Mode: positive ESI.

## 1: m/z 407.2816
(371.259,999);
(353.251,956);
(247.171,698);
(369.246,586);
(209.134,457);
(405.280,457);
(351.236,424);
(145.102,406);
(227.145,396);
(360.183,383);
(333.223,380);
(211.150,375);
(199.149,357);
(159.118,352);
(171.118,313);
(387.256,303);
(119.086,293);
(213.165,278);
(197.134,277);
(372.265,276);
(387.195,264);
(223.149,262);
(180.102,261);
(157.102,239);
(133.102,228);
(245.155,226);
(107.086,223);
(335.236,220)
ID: Mass differences fit 2 H2O to 371.259, 3 H2O to 353.251. Tentative composition C24H39O5+. (p = 0.88). Elutes at 4.8 min.

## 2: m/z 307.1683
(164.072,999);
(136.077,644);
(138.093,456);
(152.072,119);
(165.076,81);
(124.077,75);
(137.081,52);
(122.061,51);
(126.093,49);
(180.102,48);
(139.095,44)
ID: Composition C16H23N2O4+; not identified further. Much of the strong signal is not assigned to this ion. Elutes at 3.8 min.

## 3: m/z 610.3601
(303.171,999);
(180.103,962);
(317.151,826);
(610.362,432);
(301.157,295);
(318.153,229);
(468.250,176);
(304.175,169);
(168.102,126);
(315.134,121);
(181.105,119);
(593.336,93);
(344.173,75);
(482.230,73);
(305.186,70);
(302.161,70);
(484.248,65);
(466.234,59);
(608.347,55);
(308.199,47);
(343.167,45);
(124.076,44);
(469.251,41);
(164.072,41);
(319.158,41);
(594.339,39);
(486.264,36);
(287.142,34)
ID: Ion C33H48N5O6+, likely [M+NH4]+ of C33H44N4O6; structure open. (p = 0.87). Elutes at 4.8 min.
Candidates for C33H44N4O6 [M+NH4]+, with the chance of each: Urobilinogen, CCC1=C(C)C(Cc2[nH]c(Cc3[nH]c(CC4NC(=O)C(C)=C4CC)c(C)c3CCC(=O)O)c(CCC(=O)O)c2C)NC1=O 0.40 | CCC1=C(C)C(Cc2[nH]c(Cc3[nH]c(CC4NC(=O)C(CC)=C4C)c(C)c3CCC(=O)O)c(CCC(=O)O)c2C)NC1=O 0.03 | other 0.57

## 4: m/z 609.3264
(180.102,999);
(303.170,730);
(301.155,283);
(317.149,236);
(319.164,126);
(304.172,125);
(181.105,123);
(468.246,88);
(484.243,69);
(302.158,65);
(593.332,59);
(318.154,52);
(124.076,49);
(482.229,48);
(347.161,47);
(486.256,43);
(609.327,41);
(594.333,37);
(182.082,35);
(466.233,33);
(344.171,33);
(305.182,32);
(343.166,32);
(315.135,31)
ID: Ion C33H45N4O7+, likely [M+H]+ of C33H44N4O7; structure open. (p = 0.83). Elutes at 4.9 min.
Candidates for C33H44N4O7 [M+H]+, with the chance of each: CCC1=C(C)C(Cc2[nH]c(Cc3[nH]c(CC4NC(=O)C(C)=C4CCO)c(C)c3CCC(=O)O)c(CCC(=O)O)c2C)NC1=O 0.30 | CC=C1C(=O)NC(Cc2[nH]c(Cc3[nH]c(=CC4NC(=O)C(C)C4CC)c(=CO)c3CCC(=O)O)c(CCC(=O)O)c2C)C1C 0.04 | CCC1C(=O)NC(Cc2[nH]c(Cc3[nH]c(C=C4NC(=O)C(C)C4CC)c(C)c3CCC(=O)O)c(CCC(=O)O)c2C)C1=CO 0.04 | other 0.62

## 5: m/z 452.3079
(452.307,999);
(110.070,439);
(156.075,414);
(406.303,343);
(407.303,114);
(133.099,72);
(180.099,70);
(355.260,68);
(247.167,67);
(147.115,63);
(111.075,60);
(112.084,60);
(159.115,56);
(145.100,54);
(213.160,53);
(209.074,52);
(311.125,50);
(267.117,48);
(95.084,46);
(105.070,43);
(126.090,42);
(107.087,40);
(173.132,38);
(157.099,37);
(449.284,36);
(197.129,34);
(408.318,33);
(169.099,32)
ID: Mass differences fit CH2O2 to 406.303. Tentative composition C24H42N3O5+. This scan alone may not settle the call. (p = 0.72). Elutes at 4.9 min.
Candidates for C24H41N3O5 [M+H]+, with the chance of each: O=C(O)CCCCCCCCCCCCCCCCC(=O)NC(Cc1cnc[nH]1)C(=O)O (in silico) 0.11 | other 0.89

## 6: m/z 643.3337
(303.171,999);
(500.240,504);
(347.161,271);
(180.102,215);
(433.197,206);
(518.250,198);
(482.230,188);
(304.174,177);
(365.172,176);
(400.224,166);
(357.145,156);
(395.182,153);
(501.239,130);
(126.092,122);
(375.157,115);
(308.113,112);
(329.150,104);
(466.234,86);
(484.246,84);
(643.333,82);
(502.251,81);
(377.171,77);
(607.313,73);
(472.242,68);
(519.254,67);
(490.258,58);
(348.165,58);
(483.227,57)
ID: Ion C33H47N4O9+, likely [M+H]+ of C33H46N4O9; structure open. (p = 0.77). Elutes at 4.8 min.

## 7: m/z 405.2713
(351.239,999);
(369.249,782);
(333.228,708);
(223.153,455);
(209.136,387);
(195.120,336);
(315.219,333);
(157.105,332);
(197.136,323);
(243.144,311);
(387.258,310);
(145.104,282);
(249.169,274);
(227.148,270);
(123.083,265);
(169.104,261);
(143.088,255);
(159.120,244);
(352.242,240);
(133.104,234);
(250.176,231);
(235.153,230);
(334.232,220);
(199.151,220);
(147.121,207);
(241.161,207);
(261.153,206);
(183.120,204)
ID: Mass differences fit H2O to 387.258, 2 H2O to 369.249, 3 H2O to 351.239. Tentative composition C21H38N2NaO4+. This spectrum alone may not be enough to confirm it. (p = 0.52). Elutes at 4.6 min.

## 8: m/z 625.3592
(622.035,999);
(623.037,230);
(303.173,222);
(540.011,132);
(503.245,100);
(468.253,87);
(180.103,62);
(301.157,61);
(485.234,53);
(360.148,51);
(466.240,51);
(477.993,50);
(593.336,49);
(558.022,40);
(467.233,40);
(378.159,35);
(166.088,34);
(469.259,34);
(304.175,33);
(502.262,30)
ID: Tentative composition C34H49N4O7+. This scan alone may not settle the call. Much of the strong signal is not assigned to this ion. Elutes at 4.8 min.

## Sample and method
Organism or sample type: Homo sapiens
MS platform: maXis
Material: feces (swab extract)
Method: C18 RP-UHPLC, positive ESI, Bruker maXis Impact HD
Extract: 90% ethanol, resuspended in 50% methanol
Project: feeding study
Accession: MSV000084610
